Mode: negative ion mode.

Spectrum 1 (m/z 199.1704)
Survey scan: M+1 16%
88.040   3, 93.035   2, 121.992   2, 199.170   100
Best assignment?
Ion formula probably C12H23O2-. RT = 8.8 min CE 40.

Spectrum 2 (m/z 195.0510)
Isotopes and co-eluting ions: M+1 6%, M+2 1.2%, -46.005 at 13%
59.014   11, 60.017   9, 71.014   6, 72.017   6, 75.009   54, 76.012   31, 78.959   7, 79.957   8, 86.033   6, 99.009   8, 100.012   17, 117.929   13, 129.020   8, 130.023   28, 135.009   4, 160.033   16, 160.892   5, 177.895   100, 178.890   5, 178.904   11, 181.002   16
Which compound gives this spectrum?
The ion is C6H11O7-. This scan alone may not settle the call. Some main peaks are unassigned, so the spectrum may be mixed. RT = 8.8 min CE 40.

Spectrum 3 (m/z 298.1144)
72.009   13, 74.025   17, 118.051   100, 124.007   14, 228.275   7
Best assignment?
Likely formula C9H19NO7 ([M+HCOO]-, ion C10H20NO9-). Confidence 0.74. RT = 8.8 min CE 40.
Chance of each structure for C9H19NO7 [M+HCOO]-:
  16% CC(O)C(N)C(=O)OCC(O)C(O)C(O)CO (in silico)
  84% something else
Peak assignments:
  72.009 = C2H2NO2-
  74.025 = C2H4NO2-
  118.051 = C4H8NO3- loss of C6H12O6

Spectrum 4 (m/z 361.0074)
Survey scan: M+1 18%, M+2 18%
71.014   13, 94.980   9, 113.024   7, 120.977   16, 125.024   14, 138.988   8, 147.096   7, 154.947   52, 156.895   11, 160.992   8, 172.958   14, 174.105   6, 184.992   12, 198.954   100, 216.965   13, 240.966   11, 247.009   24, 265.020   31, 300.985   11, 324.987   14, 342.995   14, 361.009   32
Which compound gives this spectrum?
Likely inorganic or metal-containing ion. Confidence 0.80. RT = 8.8 min CE 40.

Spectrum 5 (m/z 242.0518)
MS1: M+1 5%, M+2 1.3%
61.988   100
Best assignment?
Ion formula probably C6H12NO9-. Confidence 0.57. RT = 8.8 min CE 40.

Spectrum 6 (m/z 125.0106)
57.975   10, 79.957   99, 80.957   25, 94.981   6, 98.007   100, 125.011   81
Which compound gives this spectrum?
Likely inorganic or metal-containing ion. Confidence 0.80. The spectrum may be mixed. RT = 8.8 min CE 40.

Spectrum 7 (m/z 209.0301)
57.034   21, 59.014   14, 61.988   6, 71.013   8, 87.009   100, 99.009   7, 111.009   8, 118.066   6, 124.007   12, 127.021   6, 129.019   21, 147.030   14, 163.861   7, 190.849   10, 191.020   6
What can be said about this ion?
Tentatively Mucic acid, O=C(O)C(O)C(O)C(O)C(O)C(=O)O or a related isomer (C6H10O8, [M-H]-). Confidence 0.58. RT = 8.8 min CE 40.
Chance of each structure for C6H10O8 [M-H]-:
  48% Mucic acid, O=C(O)C(O)C(O)C(O)C(O)C(=O)O
  5% 2-hydroxy-2-(1,2,3-trihydroxypropyl)propanedioic acid, O=C(O)C(O)(C(=O)O)C(O)C(O)CO
  47% something else
Peak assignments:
  57.034 = C3H5O- loss of C3H4O7
  59.014 = C2H3O2- loss of C4H6O6
  71.013 = C3H3O2- loss of C3H6O6
  87.009 = C3H3O3- loss of C3H6O5
  99.009 = C4H3O3- loss of C2H6O5
  111.009 = C5H3O3- loss of CH6O5
  129.019 = C5H5O4- loss of CH4O4
  147.030 = C5H7O5- loss of CH2O3
  191.020 = C6H7O7- loss of H2O

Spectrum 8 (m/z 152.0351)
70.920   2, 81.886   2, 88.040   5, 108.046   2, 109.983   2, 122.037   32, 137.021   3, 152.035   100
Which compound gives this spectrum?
Likely formula C7H7NO3 ([M-H]-, ion C7H6NO3-). RT = 8.8 min CE 40.

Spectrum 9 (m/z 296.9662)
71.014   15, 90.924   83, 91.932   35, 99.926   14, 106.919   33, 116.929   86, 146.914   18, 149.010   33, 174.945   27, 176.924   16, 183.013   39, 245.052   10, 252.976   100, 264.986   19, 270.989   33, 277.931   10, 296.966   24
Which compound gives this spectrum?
Likely inorganic or metal-containing ion. Confidence 0.80. RT = 8.8 min CE 40.

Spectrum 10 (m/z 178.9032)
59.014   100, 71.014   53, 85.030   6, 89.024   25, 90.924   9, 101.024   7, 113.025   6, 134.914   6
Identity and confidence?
Likely inorganic or metal-containing ion. This scan alone may not settle the call. Confidence 0.78. The spectrum may be mixed. RT = 8.8 min CE 40.

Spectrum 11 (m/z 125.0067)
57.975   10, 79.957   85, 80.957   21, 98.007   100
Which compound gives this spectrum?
Likely inorganic or metal-containing ion. Confidence 0.80. The spectrum may be mixed. RT = 8.8 min CE 40.

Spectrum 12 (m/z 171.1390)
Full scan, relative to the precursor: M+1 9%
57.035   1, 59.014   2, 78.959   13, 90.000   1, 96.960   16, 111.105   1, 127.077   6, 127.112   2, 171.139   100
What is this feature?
Likely formula C10H20O2 ([M-H]-, ion C10H19O2-). RT = 8.8 min CE 40.

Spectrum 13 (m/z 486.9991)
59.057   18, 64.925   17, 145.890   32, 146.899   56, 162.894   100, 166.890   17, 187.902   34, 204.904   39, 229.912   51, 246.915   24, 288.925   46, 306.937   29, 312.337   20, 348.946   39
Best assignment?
Likely inorganic or metal-containing ion. Confidence 0.80. RT = 8.8 min CE 40.

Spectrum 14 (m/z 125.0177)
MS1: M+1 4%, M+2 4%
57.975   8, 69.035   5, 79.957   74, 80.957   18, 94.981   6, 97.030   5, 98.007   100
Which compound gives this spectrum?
Ion formula probably C5H5N2S-. Confidence 0.58. RT = 8.9 min CE 40.
Peak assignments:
  57.975 = CNS- loss of C4H5N
  98.007 = C4H4NS- loss of HCN

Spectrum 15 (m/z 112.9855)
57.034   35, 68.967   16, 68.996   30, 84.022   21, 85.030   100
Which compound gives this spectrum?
The ion is C2F3O2-. Some main peaks are unassigned, so the spectrum may be mixed. The spectrum may be mixed. RT = 8.9 min CE 40.

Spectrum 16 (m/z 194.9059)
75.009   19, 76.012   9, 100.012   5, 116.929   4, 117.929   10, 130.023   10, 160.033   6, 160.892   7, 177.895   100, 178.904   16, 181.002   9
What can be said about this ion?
Likely inorganic or metal-containing ion. Confidence 0.80. The spectrum may be mixed. RT = 8.9 min CE 40.

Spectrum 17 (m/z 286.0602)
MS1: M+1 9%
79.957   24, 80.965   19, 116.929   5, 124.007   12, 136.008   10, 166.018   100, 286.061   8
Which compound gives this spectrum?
Likely formula C8H17NO8S ([M-H]-, ion C8H16NO8S-). Confidence 0.74. RT = 8.9 min CE 40.
Chance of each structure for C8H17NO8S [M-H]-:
  11% O=S(=O)(O)CCNC1OC(CO)C(O)C(O)C1O
  6% O=CC(NCCS(=O)(=O)O)C(O)C(O)C(O)CO (in silico)
  4% O=C(CNCCS(=O)(=O)O)C(O)C(O)C(O)CO
  79% something else
Peak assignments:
  80.965 = HO3S-
  124.007 = C2H6NO3S- loss of C6H10O5
  136.008 = C3H6NO3S- loss of C5H10O5
  166.018 = C4H8NO4S- loss of C4H8O4
  286.061 = C8H16NO8S- precursor

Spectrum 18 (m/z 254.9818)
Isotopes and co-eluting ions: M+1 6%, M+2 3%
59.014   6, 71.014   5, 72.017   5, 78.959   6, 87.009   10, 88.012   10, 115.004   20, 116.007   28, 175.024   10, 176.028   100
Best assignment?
Ion formula probably C6H7O9S-. Some main peaks are unassigned, so the spectrum may be mixed. RT = 8.9 min CE 40.

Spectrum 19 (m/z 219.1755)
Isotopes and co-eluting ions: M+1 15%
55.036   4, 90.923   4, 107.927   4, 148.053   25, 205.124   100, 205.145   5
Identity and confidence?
Ion formula probably C15H23O-. Some main peaks are unassigned, so the spectrum may be mixed. RT = 8.9 min CE 40.

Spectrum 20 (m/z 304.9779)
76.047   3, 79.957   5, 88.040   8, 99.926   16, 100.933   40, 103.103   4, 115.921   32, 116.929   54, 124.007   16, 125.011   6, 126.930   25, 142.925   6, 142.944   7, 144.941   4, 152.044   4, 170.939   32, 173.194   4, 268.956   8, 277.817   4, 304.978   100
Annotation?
Likely inorganic or metal-containing ion. Confidence 0.80. RT = 8.9 min CE 40.

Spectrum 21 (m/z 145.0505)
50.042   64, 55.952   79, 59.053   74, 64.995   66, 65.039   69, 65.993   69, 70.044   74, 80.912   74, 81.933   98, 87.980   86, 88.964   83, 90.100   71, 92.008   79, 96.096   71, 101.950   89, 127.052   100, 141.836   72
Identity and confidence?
Ion formula probably C6H9O4-. This scan alone may not settle the call. Some main peaks are unassigned, so the spectrum may be mixed. The spectrum may be mixed. RT = 8.9 min CE 40.

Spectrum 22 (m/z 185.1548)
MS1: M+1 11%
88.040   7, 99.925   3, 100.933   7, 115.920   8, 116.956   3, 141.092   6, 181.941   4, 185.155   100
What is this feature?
Ion formula probably C11H21O2-. RT = 8.9 min CE 40.

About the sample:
Mass spectrometer: Thermo Q Exactive HF-X Orbitrap
Run type: pooled QC
Method: negative ion data-dependent MS/MS
Run details: material: Blood (serum); chromatography: HILIC; SeQuant ZIC- pHILIC (150 x 2.1mm,5um)
Project: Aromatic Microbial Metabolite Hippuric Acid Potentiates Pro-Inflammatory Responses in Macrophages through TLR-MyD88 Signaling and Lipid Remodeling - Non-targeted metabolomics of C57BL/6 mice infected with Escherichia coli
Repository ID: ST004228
